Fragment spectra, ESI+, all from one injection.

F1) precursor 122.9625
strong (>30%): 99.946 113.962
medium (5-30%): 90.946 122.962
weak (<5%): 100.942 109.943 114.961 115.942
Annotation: Reads as inorganic or metal-containing ion. RT = 13.8 min

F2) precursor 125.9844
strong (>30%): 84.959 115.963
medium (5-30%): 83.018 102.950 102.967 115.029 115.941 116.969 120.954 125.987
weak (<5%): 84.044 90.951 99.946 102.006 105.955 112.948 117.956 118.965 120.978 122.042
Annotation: Reads as inorganic or metal-containing ion. RT = 13.7 min

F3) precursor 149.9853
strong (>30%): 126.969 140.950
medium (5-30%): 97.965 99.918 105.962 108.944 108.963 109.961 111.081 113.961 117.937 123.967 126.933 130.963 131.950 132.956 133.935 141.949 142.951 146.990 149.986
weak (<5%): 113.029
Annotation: Reads as inorganic or metal-containing ion. A better scan would help confirm this. RT = 13.7 min

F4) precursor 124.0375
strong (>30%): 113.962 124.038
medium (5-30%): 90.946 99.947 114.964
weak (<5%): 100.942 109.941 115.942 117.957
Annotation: Reads as inorganic or metal-containing ion. RT = 13.8 min

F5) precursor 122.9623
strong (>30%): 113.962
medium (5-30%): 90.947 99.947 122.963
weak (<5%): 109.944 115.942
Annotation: Reads as inorganic or metal-containing ion. RT = 13.7 min

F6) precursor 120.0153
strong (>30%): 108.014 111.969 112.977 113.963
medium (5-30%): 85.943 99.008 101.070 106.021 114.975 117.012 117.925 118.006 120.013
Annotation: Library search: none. No formula scored well. RT = 13.8 min

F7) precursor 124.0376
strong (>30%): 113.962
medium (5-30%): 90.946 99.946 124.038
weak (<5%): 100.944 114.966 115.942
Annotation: Reads as inorganic or metal-containing ion. RT = 13.8 min

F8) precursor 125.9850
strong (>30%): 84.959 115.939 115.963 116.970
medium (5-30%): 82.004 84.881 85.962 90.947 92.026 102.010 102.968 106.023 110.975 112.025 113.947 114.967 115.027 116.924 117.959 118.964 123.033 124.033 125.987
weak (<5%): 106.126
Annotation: Reads as inorganic or metal-containing ion. RT = 13.8 min

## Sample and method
Organism: Mus musculus
Acquired on: Bruker impact HD (Q-TOF)
Preparation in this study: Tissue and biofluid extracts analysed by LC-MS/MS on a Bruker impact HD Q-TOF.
Time: embryonic day 17.5
Data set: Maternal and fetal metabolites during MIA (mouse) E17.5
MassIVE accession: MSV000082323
